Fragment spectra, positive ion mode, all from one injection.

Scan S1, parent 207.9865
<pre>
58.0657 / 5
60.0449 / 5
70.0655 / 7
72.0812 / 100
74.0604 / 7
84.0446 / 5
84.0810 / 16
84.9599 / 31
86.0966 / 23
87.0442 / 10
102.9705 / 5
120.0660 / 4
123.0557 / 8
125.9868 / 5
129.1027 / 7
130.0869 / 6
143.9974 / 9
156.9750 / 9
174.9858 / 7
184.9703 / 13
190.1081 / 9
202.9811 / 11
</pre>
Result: Unknown. tR 0.2 min.

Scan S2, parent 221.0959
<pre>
56.0500 / 18 (C3H6N+)
70.0655 / 16 (C4H8N+)
72.0811 / 35 (C4H10N+)
74.0604 / 12 (C3H8NO+)
84.0446 / 9 (C4H6NO+)
84.0810 / 22 (C5H10N+)
86.0966 / 35 (C5H12N+)
104.0531 / 42 (C4H10NS+)
108.0447 / 35 (C6H6NO+)
110.0716 / 8
126.0554 / 7 (C6H8NO2+)
127.0871 / 19 (C6H11N2O+)
129.1027 / 15 (C6H13N2O+)
130.0868 / 8 (C6H12NO2+)
133.0323 / 34 (C5H9O2S+)
136.0763 / 13 (C8H10NO+)
138.0556 / 10 (C7H8NO2+)
150.0587 / 100 (C5H12NO2S+)
173.0926 / 9 (C7H13N2O3+)
178.0504 / 14
179.9911 / 9
206.0454 / 15
</pre>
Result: [M+H]+ of C8H16N2O3S; a weak lead is Alanyl-methionine, CSCCC(NC(=O)C(C)N)C(=O)O or something close to it. Class: Carboxylic acids and derivatives. tR 0.4 min.
Possible structures for C8H16N2O3S [M+H]+ (probability): Alanyl-methionine, CSCCC(NC(=O)C(C)N)C(=O)O 51% | something else 49%

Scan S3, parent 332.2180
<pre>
70.0655 / 4
72.0811 / 15 (C4H10N+)
84.0446 / 4
84.0810 / 5 (C5H10N+)
86.0966 / 100 (C5H12N+)
87.0999 / 6
102.0551 / 4 (C4H8NO2+)
130.0867 / 4
132.1024 / 10 (C6H14NO2+)
155.0818 / 6 (C7H11N2O2+)
173.0925 / 6 (C7H13N2O3+)
185.1654 / 6 (C10H21N2O+)
187.1083 / 21 (C8H15N2O3+)
199.1813 / 22 (C11H23N2O+)
201.0878 / 4
203.1395 / 4
215.1029 / 3
219.1341 / 3
227.1757 / 7 (C12H23N2O2+)
</pre>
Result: [M+H]+ of C15H29N3O5; a weak lead is Leu-Ser-Ile, CCC(C)C(NC(=O)C(CO)NC(=O)C(N)CC(C)C)C(=O)O or something close to it. tR 1.0 min.

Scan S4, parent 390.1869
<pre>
70.0655 / 16 (C4H8N+)
72.0811 / 22 (C4H10N+)
84.0446 / 43 (C4H6NO+)
84.0810 / 17 (C5H10N+)
86.0966 / 100 (C5H12N+)
102.0552 / 25 (C4H8NO2+)
104.0531 / 8
129.1027 / 17 (C6H13N2O+)
130.0505 / 10 (C5H8NO3+)
132.1025 / 60 (C6H14NO2+)
172.1158 / 9
173.0926 / 9 (C7H13N2O3+)
187.0719 / 8 (C7H11N2O4+)
195.0773 / 12 (C9H11N2O3+)
197.1293 / 11 (C10H17N2O2+)
199.1814 / 9 (C11H23N2O+)
213.0876 / 9 (C9H13N2O4+)
217.1373 / 16
231.0979 / 10 (C9H15N2O5+)
241.0822 / 14 (C10H13N2O5+)
243.1343 / 14 (C11H19N2O4+)
259.0928 / 8 (C10H15N2O6+)
</pre>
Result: [M+H]+ of C16H27N3O8; a weak lead is Glu-Glu-Ile, CCC(C)C(NC(=O)C(CCC(=O)O)NC(=O)C(N)CCC(=O)O)C(=O)O or something close to it. tR 1.2 min.
Possible structures for C16H27N3O8 [M+H]+ (probability): Glu-Glu-Ile, CCC(C)C(NC(=O)C(CCC(=O)O)NC(=O)C(N)CCC(=O)O)C(=O)O 11% | Glu-Glu-Leu, CC(C)CC(NC(=O)C(CCC(=O)O)NC(=O)C(N)CCC(=O)O)C(=O)O 8% | something else 81%

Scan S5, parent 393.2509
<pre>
70.0655 / 20 (C4H8N+)
72.0811 / 44 (C4H10N+)
74.0603 / 9 (C3H8NO+)
84.0446 / 13 (C4H6NO+)
84.0810 / 64 (C5H10N+)
86.0966 / 35 (C5H12N+)
101.0711 / 6 (C4H9N2O+)
104.0530 / 7
110.0716 / 17 (C5H8N3+)
120.0812 / 53 (C8H10N+)
129.1027 / 100 (C6H13N2O+)
130.0868 / 6 (C6H12NO2+)
130.1060 / 7
136.0763 / 7 (C8H10NO+)
147.1132 / 6 (C6H15N2O2+)
148.0609 / 6 (C5H10NO4+)
166.0866 / 12 (C9H12NO2+)
183.1498 / 8 (C10H19N2O+)
219.1495 / 17 (C13H19N2O+)
228.1709 / 9 (C11H22N3O2+)
247.1443 / 6 (C14H19N2O2+)
393.2502 / 11 (C20H33N4O4+ (precursor))
</pre>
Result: Likely Val-Lys-Phe, CC(C)C(N)C(=O)NC(CCCCN)C(=O)NC(Cc1ccccc1)C(=O)O or a close isomer (C20H32N4O4, [M+H]+). Class: Polypeptides. tR 1.4 min.
Possible structures for C20H32N4O4 [M+H]+ (probability): Val-Lys-Phe, CC(C)C(N)C(=O)NC(CCCCN)C(=O)NC(Cc1ccccc1)C(=O)O 71% | something else 29%

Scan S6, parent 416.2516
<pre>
70.0655 / 20 (C4H8N+)
72.0811 / 83 (C4H10N+)
84.0446 / 10 (C4H6NO+)
84.0810 / 18 (C5H10N+)
86.0966 / 100 (C5H12N+)
101.0712 / 7 (C4H9N2O+)
114.0666 / 15 (C4H8N3O+)
116.0710 / 8 (C5H10NO2+)
129.1027 / 16 (C6H13N2O+)
143.1183 / 12 (C7H15N2O+)
148.0609 / 7 (C5H10NO4+)
157.1338 / 7 (C8H17N2O+)
171.1131 / 7 (C8H15N2O2+)
183.1136 / 7 (C9H15N2O2+)
185.1655 / 7 (C10H21N2O+)
196.1453 / 9 (C10H18N3O+)
197.1293 / 8 (C10H17N2O2+)
201.1242 / 7 (C9H17N2O3+)
214.1555 / 7 (C10H20N3O2+)
228.1345 / 12 (C10H18N3O3+)
242.1502 / 7 (C11H20N3O3+)
247.1292 / 7 (C10H19N2O5+)
</pre>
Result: Ion C18H34N5O6+, likely [M+H]+ of C18H33N5O6; structure open. tR 1.5 min.

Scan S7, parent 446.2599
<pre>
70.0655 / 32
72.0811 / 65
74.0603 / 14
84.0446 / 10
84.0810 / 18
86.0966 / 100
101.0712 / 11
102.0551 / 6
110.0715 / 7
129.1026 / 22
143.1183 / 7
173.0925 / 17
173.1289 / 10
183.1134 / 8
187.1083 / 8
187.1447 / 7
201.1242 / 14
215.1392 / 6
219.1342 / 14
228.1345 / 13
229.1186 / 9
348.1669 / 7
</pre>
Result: Small ions: 173.1289 C8H17N2O2+, 173.0925 C7H13N2O3+, 143.1183 C7H15N2O+, 129.1026 C6H13N2O+, 110.0715 C5H8N3+, 102.0551 C4H8NO2+, 101.0712 C4H9N2O+, 86.0966 C5H12N+, 84.0810 C5H10N+, 84.0446 C4H6NO+, 74.0603 C3H8NO+, 72.0811 C4H10N+, 70.0655 C4H8N+. tR 1.5 min.

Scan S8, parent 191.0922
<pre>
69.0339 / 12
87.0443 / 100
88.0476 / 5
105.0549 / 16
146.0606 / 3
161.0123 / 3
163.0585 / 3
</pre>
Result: Candidate ion formulas, none certain: C8H15O5+ 0.30. Small ions: 105.0549 C4H9O3+, 87.0443 C4H7O2+, 69.0339 C4H5O+. tR 1.7 min.

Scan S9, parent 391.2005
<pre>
56.0500 / 6 (C3H6N+)
70.0655 / 41 (C4H8N+)
72.0811 / 20 (C4H10N+)
83.0606 / 8 (C4H7N2+)
84.0446 / 11 (C4H6NO+)
84.0810 / 14 (C5H10N+)
86.0966 / 100 (C5H12N+)
104.0531 / 12 (C4H10NS+)
110.0716 / 8 (C5H8N3+)
116.0710 / 36 (C5H10NO2+)
120.0812 / 26 (C8H10N+)
129.1027 / 13 (C6H13N2O+)
130.0868 / 6 (C6H12NO2+)
131.1184 / 9 (C6H15N2O+)
136.0763 / 28 (C8H10NO+)
150.0587 / 21 (C5H12NO2S+)
166.0866 / 6 (C9H12NO2+)
196.1453 / 13 (C10H18N3O+)
197.1293 / 10 (C10H17N2O2+)
242.1502 / 11 (C11H20N3O3+)
249.1600 / 12 (C14H21N2O2+)
312.2173 / 20 (C15H28N4O3+•)
</pre>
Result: Ion formula probably C16H31N4O5S+. This scan alone may not settle the call. tR 1.8 min.
Possible structures for C16H30N4O5S [M+H]+ (probability): Gln-Leu-Met, CSCCC(NC(=O)C(CC(C)C)NC(=O)C(N)CCC(N)=O)C(=O)O 8% | Gln-Ile-Met, CCC(C)C(NC(=O)C(N)CCC(N)=O)C(=O)NC(CCSC)C(=O)O 6% | something else 86%

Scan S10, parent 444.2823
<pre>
70.0655 / 21 (C4H8N+)
72.0811 / 57 (C4H10N+)
84.0446 / 8 (C4H6NO+)
84.0810 / 17 (C5H10N+)
86.0966 / 100 (C5H12N+)
102.0552 / 7 (C4H8NO2+)
114.0666 / 5 (C4H8N3O+)
116.0710 / 6 (C5H10NO2+)
129.1027 / 12 (C6H13N2O+)
130.0504 / 8 (C5H8NO3+)
130.0868 / 8 (C6H12NO2+)
136.0763 / 16 (C8H10NO+)
147.0769 / 18 (C5H11N2O3+)
157.1338 / 16 (C8H17N2O+)
185.1292 / 14 (C9H17N2O2+)
201.1243 / 16 (C9H17N2O3+)
215.1394 / 5 (C10H19N2O3+)
217.1550 / 10 (C10H21N2O3+)
229.1187 / 16 (C10H17N2O4+)
235.1445 / 6 (C13H19N2O2+)
260.1609 / 10 (C11H22N3O4+)
400.2237 / 9
</pre>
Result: Ion C20H38N5O6+, likely [M+H]+ of C20H37N5O6; structure open. tR 1.9 min.
Possible structures for C20H37N5O6 [M+H]+ (probability): CC(NC(=O)C(NC(=O)C(N)C(C)C)C(C)C)C(=O)NCC(=O)NC(C(=O)O)C(C)C (in silico) 17% | something else 83%

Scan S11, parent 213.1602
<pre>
69.0702 / 2 (C5H9+)
70.0655 / 7 (C4H8N+)
72.0811 / 11 (C4H10N+)
82.0653 / 2 (C5H8N+)
84.0810 / 5 (C5H10N+)
86.0966 / 22 (C5H12N+)
88.0394 / 1 (C3H6NO2+)
105.0702 / 4 (C8H9+)
110.0715 / 4
116.0709 / 2 (C5H10NO2+)
124.1126 / 2 (C8H14N+)
141.0011 / 4
149.0965 / 2 (C10H13O+)
149.9406 / 3
154.0654 / 2
158.0273 / 2
167.1546 / 27 (C10H19N2+)
168.0811 / 4
168.1578 / 3
185.0716 / 4
185.1655 / 2 (C10H21N2O+)
213.1603 / 100 (C11H21N2O2+ (precursor))
</pre>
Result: Ion C11H21N2O2+, likely [M+H]+ of C11H20N2O2; structure open. tR 1.9 min.

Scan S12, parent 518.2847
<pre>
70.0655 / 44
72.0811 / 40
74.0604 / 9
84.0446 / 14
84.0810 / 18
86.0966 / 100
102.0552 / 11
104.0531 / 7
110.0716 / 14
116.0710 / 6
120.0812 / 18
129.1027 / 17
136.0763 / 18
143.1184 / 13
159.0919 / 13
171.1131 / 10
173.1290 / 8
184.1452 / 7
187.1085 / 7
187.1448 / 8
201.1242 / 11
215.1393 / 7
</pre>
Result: Small ions: 173.1290 C8H17N2O2+, 171.1131 C8H15N2O2+, 159.0919 C10H11N2+, 143.1184 C7H15N2O+, 136.0763 C8H10NO+, 129.1027 C6H13N2O+, 120.0812 C8H10N+, 116.0710 C5H10NO2+, 110.0716 C5H8N3+, 102.0552 C4H8NO2+, 86.0966 C5H12N+, 84.0810 C5H10N+, 84.0446 C4H6NO+, 74.0604 C3H8NO+, 72.0811 C4H10N+, 70.0655 C4H8N+. tR 2.0 min.

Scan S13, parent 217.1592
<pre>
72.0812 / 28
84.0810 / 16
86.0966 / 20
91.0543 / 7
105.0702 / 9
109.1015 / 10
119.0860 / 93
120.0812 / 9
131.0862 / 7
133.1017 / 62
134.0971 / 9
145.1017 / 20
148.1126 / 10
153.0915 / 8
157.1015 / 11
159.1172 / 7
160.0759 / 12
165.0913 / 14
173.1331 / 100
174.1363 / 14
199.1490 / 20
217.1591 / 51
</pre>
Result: Losses from the precursor: H2O to 199.1490. Small ions: 173.1331 C13H17+, 159.1172 C12H15+, 157.1015 C12H13+, 148.1126 C10H14N+, 145.1017 C11H13+, 133.1017 C10H13+, 131.0862 C10H11+, 119.0860 C9H11+, 109.1015 C8H13+, 105.0702 C8H9+, 91.0543 C7H7+. tR 2.1 min.

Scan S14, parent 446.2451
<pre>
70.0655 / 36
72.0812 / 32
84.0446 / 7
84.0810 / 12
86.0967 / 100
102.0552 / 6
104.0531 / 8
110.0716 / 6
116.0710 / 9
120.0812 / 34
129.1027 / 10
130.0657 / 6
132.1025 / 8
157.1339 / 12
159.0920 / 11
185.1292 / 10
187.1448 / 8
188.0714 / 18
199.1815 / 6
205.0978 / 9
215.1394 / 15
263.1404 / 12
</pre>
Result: Candidate ion formulas, none certain: C27H32N3O3+ 0.32. Small ions: 159.0920 C10H11N2+, 157.1339 C8H17N2O+, 132.1025 C6H14NO2+, 130.0657 C9H8N+, 129.1027 C6H13N2O+, 120.0812 C8H10N+, 116.0710 C5H10NO2+, 110.0716 C5H8N3+, 102.0552 C4H8NO2+, 86.0967 C5H12N+, 84.0810 C5H10N+, 84.0446 C4H6NO+, 72.0812 C4H10N+, 70.0655 C4H8N+. tR 2.6 min.

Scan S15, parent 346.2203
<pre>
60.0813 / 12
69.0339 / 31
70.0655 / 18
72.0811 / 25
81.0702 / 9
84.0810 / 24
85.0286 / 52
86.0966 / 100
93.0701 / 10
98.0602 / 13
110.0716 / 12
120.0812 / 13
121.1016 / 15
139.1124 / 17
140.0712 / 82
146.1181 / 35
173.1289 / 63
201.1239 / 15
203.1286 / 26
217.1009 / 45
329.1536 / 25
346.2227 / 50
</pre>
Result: Small ions: 173.1289 C8H17N2O2+, 146.1181 C7H16NO2+, 140.0712 C7H10NO2+, 139.1124 C9H15O+, 121.1016 C9H13+, 120.0812 C8H10N+, 110.0716 C5H8N3+, 98.0602 C5H8NO+, 93.0701 C7H9+, 86.0966 C5H12N+, 85.0286 C4H5O2+, 84.0810 C5H10N+, 81.0702 C6H9+, 72.0811 C4H10N+, 70.0655 C4H8N+, 69.0339 C4H5O+, 60.0813 C3H10N+. tR 2.6 min.

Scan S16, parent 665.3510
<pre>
70.0655 / 36 (C4H8N+)
72.0812 / 43 (C4H10N+)
84.0447 / 8 (C4H6NO+)
84.0811 / 11 (C5H10N+)
86.0967 / 100 (C5H12N+)
102.0552 / 8 (C4H8NO2+)
104.0530 / 9
110.0717 / 9 (C5H8N3+)
120.0812 / 27 (C8H10N+)
129.1027 / 9 (C6H13N2O+)
136.0764 / 11 (C8H10NO+)
166.0867 / 11 (C9H12NO2+)
173.1290 / 6 (C8H17N2O2+)
185.1656 / 6 (C10H21N2O+)
195.0773 / 7 (C9H11N2O3+)
201.1241 / 6 (C9H17N2O3+)
213.0876 / 16 (C9H13N2O4+)
215.1396 / 6 (C10H19N2O3+)
217.1371 / 6
326.1713 / 13 (C15H24N3O5+)
344.1823 / 6 (C15H26N3O6+)
482.2298 / 7
</pre>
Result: Ion C31H49N6O10+, likely [M+H]+ of C31H48N6O10; structure open. tR 2.7 min.
Possible structures for C31H48N6O10 [M+H]+ (probability): CCC(C)C(NC(=O)C(NC(=O)C(N)CCC(=O)O)C(C)O)C(=O)NC(C(=O)NCC(=O)NC(Cc1ccccc1)C(=O)O)C(C)C (in silico) 10% | something else 90%

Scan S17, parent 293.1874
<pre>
84.0810 / 4
86.0967 / 98 (C5H12N+)
87.1000 / 5
120.0813 / 100 (C8H10N+)
121.0846 / 9
146.1181 / 17 (C7H16NO2+)
180.1025 / 71 (C10H14NO2+)
181.1058 / 7
233.1652 / 4
276.1717 / 5
293.1862 / 6 (C16H25N2O3+ (precursor))
</pre>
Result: [M+H]+ of C16H24N2O3; a weak lead is COC(=O)C(Cc1ccccc1)NC(=O)C(N)CC(C)C or something close to it. Class: Carboxylic acids and derivatives. tR 2.7 min.
Possible structures for C16H24N2O3 [M+H]+ (probability): COC(=O)C(Cc1ccccc1)NC(=O)C(N)CC(C)C 69% | something else 31%

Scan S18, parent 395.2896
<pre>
67.0546 / 14 (C5H7+)
70.0655 / 35 (C4H8N+)
72.0811 / 87 (C4H10N+)
79.0545 / 13 (C6H7+)
81.0701 / 29 (C6H9+)
84.0810 / 33 (C5H10N+)
86.0966 / 61 (C5H12N+)
93.0700 / 23 (C7H9+)
95.0857 / 22 (C7H11+)
107.0858 / 18 (C8H11+)
109.0652 / 15 (C7H9O+)
109.1015 / 17 (C8H13+)
114.0666 / 14
120.0812 / 28 (C8H10N+)
121.1016 / 22 (C9H13+)
147.0810 / 13 (C10H11O+)
180.1023 / 13 (C10H14NO2+)
342.2430 / 24 (C22H32NO2+)
359.2699 / 36 (C22H35N2O2+)
377.2804 / 100 (C22H37N2O3+)
378.2839 / 28
395.2907 / 54 (C22H39N2O4+ (precursor))
</pre>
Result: Ion C22H39N2O4+, likely [M+H]+ of C22H38N2O4; structure open. tR 2.8 min.

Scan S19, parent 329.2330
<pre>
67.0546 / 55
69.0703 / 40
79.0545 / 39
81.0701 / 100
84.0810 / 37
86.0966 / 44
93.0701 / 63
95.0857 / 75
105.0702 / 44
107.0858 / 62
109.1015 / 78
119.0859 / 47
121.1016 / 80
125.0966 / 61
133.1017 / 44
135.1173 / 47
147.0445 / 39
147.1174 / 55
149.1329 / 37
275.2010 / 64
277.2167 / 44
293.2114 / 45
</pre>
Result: Losses from the precursor: 2 H2O to 293.2114, 3 H2O to 275.2010. Small ions: 149.1329 C11H17+, 135.1173 C10H15+, 125.0966 C8H13O+, 121.1016 C9H13+, 119.0859 C9H11+, 109.1015 C8H13+, 107.0858 C8H11+, 105.0702 C8H9+, 95.0857 C7H11+, 93.0701 C7H9+, 86.0966 C5H12N+, 84.0810 C5H10N+, 81.0701 C6H9+, 79.0545 C6H7+, 69.0703 C5H9+, 67.0546 C5H7+. tR 3.0 min.

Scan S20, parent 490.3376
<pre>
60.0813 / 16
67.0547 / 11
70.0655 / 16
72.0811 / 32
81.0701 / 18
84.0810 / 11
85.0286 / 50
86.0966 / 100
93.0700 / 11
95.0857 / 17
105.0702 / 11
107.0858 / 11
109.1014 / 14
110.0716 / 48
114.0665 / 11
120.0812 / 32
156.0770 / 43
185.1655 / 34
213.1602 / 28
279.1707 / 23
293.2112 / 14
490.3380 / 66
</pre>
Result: Small ions: 156.0770 C6H10N3O2+, 120.0812 C8H10N+, 114.0665 C4H8N3O+, 110.0716 C5H8N3+, 109.1014 C8H13+, 107.0858 C8H11+, 105.0702 C8H9+, 95.0857 C7H11+, 93.0700 C7H9+, 86.0966 C5H12N+, 85.0286 C4H5O2+, 84.0810 C5H10N+, 81.0701 C6H9+, 72.0811 C4H10N+, 70.0655 C4H8N+, 67.0547 C5H7+, 60.0813 C3H10N+. tR 3.2 min.

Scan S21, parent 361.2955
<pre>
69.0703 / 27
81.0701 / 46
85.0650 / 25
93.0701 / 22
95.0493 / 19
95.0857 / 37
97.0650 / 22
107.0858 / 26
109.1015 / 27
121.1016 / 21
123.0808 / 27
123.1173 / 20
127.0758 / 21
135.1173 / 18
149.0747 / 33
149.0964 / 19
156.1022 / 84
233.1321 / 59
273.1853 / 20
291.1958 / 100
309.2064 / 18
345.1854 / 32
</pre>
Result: Small ions: 156.1022 C8H14NO2+, 149.0964 C10H13O+, 135.1173 C10H15+, 127.0758 C7H11O2+, 123.1173 C9H15+, 123.0808 C8H11O+, 121.1016 C9H13+, 109.1015 C8H13+, 107.0858 C8H11+, 97.0650 C6H9O+, 95.0857 C7H11+, 95.0493 C6H7O+, 93.0701 C7H9+, 85.0650 C5H9O+, 81.0701 C6H9+, 69.0703 C5H9+. tR 3.2 min.

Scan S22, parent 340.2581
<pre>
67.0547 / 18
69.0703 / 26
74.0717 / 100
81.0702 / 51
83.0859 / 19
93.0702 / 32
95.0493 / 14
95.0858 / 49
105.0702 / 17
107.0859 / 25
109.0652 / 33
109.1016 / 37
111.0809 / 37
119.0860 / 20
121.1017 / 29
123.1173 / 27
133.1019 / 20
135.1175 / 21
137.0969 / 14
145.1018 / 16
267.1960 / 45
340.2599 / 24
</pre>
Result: Small ions: 137.0969 C9H13O+, 135.1175 C10H15+, 133.1019 C10H13+, 123.1173 C9H15+, 121.1017 C9H13+, 119.0860 C9H11+, 111.0809 C7H11O+, 109.1016 C8H13+, 109.0652 C7H9O+, 107.0859 C8H11+, 105.0702 C8H9+, 95.0858 C7H11+, 95.0493 C6H7O+, 93.0702 C7H9+, 83.0859 C6H11+, 81.0702 C6H9+, 74.0717 C2H8N3+, 69.0703 C5H9+, 67.0547 C5H7+. tR 3.5 min.

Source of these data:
Species: Mus musculus
Acquired on: Q-Exactive
Material: feces
Title: assorted dataset
Keywords: hypoxia atherosclerosis sleep apnea
